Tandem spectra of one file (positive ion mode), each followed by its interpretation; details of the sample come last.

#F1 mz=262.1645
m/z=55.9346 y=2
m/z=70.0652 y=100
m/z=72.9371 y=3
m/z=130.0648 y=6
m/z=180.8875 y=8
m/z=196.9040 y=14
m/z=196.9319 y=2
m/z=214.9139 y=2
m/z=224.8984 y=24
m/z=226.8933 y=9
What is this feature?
By mass alone: 70.0652 C4H8N+. Ranked ion formulas (unconfirmed): C12H24NO5+ (score 0.10, explains 32%). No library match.

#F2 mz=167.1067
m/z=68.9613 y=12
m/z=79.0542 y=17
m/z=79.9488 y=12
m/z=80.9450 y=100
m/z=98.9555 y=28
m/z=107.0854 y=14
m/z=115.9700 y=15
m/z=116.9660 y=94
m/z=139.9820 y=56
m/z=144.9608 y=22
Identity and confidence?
Ion formula probably C10H15O2+. Some main peaks are unassigned, so the spectrum may be mixed.

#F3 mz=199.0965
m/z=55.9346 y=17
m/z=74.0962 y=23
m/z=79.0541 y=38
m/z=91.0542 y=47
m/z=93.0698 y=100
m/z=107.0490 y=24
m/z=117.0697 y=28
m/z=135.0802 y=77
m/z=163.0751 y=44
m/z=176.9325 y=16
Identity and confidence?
Ion C10H15O4+, likely [M+H]+ of C10H14O4; structure open. Estimated probability 0.84.
Peak formulas, by exact mass: 163.0751 C10H11O2+; 135.0802 C9H11O+; 117.0697 C9H9+; 107.0490 C7H7O+; 93.0698 C7H9+; 91.0542 C7H7+; 79.0541 C6H7+

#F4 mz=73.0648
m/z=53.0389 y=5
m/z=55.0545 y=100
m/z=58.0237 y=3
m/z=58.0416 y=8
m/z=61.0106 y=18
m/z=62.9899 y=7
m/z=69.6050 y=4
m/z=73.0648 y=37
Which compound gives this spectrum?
Ion C4H9O+, likely [M+H]+ of C4H8O; structure open. Class: Organooxygen compounds. Estimated probability 0.93.
Peak formulas, by exact mass: 73.0648 C4H9O+ (precursor); 55.0545 C4H7+
Ranked candidates for C4H8O [M+H]+: Butanone, CCC(C)=O (47%); 2-methylpropanal, CC(C)C=O (11%); other (42%)

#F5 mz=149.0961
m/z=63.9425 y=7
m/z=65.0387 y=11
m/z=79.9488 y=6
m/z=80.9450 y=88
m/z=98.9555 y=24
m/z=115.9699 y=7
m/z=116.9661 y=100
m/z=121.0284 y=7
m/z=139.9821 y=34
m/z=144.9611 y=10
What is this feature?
Ion formula probably C10H13O+. Some main peaks are unassigned, so the spectrum may be mixed.

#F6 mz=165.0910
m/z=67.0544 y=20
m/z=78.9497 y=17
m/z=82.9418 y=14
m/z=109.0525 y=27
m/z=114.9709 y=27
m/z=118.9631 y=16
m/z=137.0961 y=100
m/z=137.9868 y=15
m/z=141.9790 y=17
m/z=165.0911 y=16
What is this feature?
Ion formula C10H13O2+; adduct and structure open. Some main peaks are unassigned, so the spectrum may be mixed.

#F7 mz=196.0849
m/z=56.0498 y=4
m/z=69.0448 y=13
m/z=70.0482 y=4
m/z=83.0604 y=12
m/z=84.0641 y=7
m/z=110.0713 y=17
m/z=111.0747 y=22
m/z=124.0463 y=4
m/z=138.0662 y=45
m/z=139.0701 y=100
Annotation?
By mass alone: 138.0662 C6H8N3O+, 110.0713 C5H8N3+, 83.0604 C4H7N2+, 69.0448 C3H5N2+. No confident formula. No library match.

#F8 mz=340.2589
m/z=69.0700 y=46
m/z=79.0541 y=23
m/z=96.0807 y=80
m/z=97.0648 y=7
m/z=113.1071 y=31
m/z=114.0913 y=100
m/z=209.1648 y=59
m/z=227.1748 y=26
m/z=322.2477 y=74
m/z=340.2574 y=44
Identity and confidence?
Likely O=C1CCCCCNC(=O)CCCCCNC(=O)CCCCCN1 (C18H33N3O3, [M+H]+). Class: Lactams. Estimated probability 0.75.
Peak formulas, by exact mass: 340.2574 C18H34N3O3+ (precursor); 322.2477 C18H32N3O2+; 227.1748 C12H23N2O2+; 209.1648 C12H21N2O+; 114.0913 C6H12NO+; 113.1071 C6H13N2+; 97.0648 C6H9O+; 96.0807 C6H10N+; 79.0541 C6H7+; 69.0700 C5H9+
Ranked candidates for C18H33N3O3 [M+H]+: O=C1CCCCCNC(=O)CCCCCNC(=O)CCCCCN1 (75%); other (25%)

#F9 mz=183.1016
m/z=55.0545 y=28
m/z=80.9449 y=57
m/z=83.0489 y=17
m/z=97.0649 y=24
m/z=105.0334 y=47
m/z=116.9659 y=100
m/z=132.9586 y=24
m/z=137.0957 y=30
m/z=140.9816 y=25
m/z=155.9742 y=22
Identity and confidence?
Ion formula probably C10H15O3+. Some main peaks are unassigned, so the spectrum may be mixed.

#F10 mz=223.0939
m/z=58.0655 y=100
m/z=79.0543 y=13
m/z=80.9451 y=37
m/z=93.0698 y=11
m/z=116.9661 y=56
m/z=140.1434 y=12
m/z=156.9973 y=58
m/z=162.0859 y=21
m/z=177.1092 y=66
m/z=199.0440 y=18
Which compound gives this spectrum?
By mass alone: 93.0698 C7H9+, 79.0543 C6H7+, 58.0655 C3H8N+. No confident formula. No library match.

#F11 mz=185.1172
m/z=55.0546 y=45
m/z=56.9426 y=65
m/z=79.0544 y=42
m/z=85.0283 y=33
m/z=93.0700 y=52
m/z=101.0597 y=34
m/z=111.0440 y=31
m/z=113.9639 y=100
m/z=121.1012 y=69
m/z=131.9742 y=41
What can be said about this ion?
Ion formula C10H17O3+; adduct and structure open. Estimated probability 1.00.
Peak formulas, by exact mass: 121.1012 C9H13+; 111.0440 C6H7O2+; 101.0597 C5H9O2+; 93.0700 C7H9+; 85.0283 C4H5O2+; 79.0544 C6H7+; 55.0546 C4H7+

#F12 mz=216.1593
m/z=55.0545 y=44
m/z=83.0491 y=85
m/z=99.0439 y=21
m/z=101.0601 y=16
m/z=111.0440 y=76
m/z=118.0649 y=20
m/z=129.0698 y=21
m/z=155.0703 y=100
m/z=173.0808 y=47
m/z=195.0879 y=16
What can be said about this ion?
Ion formula probably C11H22NO3+. Estimated probability 0.59.
Peak formulas, by exact mass: 118.0649 C8H8N+; 111.0440 C6H7O2+; 101.0601 C5H9O2+; 99.0439 C5H7O2+; 83.0491 C5H7O+; 55.0545 C4H7+

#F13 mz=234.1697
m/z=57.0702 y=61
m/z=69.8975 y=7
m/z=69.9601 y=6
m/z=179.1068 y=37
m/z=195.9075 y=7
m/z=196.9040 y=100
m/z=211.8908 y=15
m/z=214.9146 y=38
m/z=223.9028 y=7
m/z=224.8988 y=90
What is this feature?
Ion formula probably C11H24NO4+. Some main peaks are unassigned, so the spectrum may be mixed.

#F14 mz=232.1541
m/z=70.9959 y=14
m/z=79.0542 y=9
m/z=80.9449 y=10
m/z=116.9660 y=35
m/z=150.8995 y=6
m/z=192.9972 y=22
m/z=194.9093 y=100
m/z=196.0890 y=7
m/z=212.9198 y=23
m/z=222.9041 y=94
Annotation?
No confident formula. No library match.

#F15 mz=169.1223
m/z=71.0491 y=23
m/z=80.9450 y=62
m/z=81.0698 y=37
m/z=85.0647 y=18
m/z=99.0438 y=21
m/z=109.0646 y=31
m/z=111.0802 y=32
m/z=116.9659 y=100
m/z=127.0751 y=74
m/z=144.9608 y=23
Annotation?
Ion C10H17O2+, likely [M+H]+ of C10H16O2; structure open. Estimated probability 0.87.
Peak formulas, by exact mass: 127.0751 C7H11O2+; 111.0802 C7H11O+; 109.0646 C7H9O+; 99.0438 C5H7O2+; 85.0647 C5H9O+; 81.0698 C6H9+; 71.0491 C4H7O+

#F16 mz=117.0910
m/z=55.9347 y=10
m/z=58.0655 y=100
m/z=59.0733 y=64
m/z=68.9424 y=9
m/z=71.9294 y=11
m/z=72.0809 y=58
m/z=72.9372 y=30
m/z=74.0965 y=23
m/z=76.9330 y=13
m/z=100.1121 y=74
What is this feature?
Ion formula probably C6H13O2+. This spectrum alone may not be enough to confirm it. Some main peaks are unassigned, so the spectrum may be mixed.

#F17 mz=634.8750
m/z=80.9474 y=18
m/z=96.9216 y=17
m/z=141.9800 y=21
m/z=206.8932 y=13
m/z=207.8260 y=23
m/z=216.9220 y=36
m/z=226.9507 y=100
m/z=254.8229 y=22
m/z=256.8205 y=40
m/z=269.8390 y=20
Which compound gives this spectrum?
Reads as inorganic or metal-containing ion. Estimated probability 0.65.

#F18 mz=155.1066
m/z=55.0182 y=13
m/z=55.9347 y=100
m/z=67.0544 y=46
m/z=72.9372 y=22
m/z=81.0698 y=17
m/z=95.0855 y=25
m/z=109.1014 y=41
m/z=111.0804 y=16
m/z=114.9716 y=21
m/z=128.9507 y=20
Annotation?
Ion C9H15O2+, likely [M+H]+ of C9H14O2; structure open. Some main peaks are unassigned, so the spectrum may be mixed.

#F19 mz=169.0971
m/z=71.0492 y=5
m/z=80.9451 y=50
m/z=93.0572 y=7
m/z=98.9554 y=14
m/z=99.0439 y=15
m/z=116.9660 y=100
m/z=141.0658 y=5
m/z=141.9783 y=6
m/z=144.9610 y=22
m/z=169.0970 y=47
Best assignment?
By mass alone: 141.0658 C6H9N2O2+, 99.0439 C5H7O2+, 71.0492 C4H7O+. No confident formula. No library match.

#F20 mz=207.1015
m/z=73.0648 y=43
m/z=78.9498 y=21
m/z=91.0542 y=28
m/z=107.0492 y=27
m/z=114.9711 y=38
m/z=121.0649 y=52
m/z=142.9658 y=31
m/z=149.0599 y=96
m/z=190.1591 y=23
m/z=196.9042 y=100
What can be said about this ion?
Ion formula C12H15O3+; adduct and structure open. Estimated probability 0.98.
Peak formulas, by exact mass: 149.0599 C9H9O2+; 121.0649 C8H9O+; 107.0492 C7H7O+; 91.0542 C7H7+; 73.0648 C4H9O+

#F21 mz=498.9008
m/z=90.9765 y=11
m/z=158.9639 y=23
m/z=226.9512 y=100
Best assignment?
Reads as inorganic or metal-containing ion. Estimated probability 0.80.

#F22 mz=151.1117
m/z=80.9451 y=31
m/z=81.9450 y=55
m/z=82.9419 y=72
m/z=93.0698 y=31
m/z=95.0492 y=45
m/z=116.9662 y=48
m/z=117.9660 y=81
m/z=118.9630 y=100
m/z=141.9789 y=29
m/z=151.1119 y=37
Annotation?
Ion formula C10H15O+; adduct and structure open. Some main peaks are unassigned, so the spectrum may be mixed.

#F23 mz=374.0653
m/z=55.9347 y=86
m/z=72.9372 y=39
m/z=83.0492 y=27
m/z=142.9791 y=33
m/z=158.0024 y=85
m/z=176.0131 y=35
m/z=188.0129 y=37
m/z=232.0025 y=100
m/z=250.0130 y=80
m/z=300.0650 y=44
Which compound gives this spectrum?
Likely iron adduct ion: FeC14H22O8+. Estimated probability 0.59.

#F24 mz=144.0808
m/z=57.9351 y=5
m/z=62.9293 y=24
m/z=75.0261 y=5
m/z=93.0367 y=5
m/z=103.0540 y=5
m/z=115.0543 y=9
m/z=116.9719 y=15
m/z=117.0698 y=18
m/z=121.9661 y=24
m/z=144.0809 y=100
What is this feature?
Ion formula C10H10N+; adduct and structure open.

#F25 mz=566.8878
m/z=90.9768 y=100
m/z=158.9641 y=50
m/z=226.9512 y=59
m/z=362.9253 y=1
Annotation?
Reads as inorganic or metal-containing ion. Estimated probability 0.80.

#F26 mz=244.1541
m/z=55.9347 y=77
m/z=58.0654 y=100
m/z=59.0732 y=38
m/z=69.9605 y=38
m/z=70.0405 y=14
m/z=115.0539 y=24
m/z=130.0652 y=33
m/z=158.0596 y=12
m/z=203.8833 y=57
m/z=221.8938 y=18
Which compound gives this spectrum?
Ion formula probably C12H22NO4+. Estimated probability 0.74.
Peak formulas, by exact mass: 130.0652 C9H8N+; 115.0539 C9H7+; 58.0654 C3H8N+

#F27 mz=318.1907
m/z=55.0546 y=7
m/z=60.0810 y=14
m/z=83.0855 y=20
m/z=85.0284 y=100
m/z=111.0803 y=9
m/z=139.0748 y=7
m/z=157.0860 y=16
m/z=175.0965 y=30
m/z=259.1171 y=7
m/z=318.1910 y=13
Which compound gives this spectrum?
Tentatively the lipid CAR 8:1;O2 (C15H27NO6, [M+H]+). Estimated probability 0.69.
Peak formulas, by exact mass: 318.1910 C15H28NO6+ (precursor); 259.1171 C12H19O6+; 175.0965 C8H15O4+; 157.0860 C8H13O3+; 139.0748 C8H11O2+; 111.0803 C7H11O+; 85.0284 C4H5O2+; 83.0855 C6H11+; 60.0810 C3H10N+; 55.0546 C4H7+

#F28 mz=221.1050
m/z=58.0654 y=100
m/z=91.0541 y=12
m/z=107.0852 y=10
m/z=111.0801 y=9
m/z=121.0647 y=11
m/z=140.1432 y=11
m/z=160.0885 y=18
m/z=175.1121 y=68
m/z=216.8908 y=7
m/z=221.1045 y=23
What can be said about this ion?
By mass alone: 140.1432 C9H18N+, 91.0541 C7H7+, 58.0654 C3H8N+. No confident formula. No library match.

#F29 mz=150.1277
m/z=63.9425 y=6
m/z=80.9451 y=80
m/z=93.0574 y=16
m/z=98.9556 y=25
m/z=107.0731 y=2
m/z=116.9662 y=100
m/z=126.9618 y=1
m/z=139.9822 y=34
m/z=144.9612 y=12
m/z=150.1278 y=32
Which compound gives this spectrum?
Ion formula probably C10H16N+. Some main peaks are unassigned, so the spectrum may be mixed.

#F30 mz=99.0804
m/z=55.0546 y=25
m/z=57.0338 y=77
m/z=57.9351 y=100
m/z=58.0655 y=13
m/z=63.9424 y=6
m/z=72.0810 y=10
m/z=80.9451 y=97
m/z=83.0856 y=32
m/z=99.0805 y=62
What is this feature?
Ion C6H11O+, likely [M+H]+ of C6H10O; structure open.
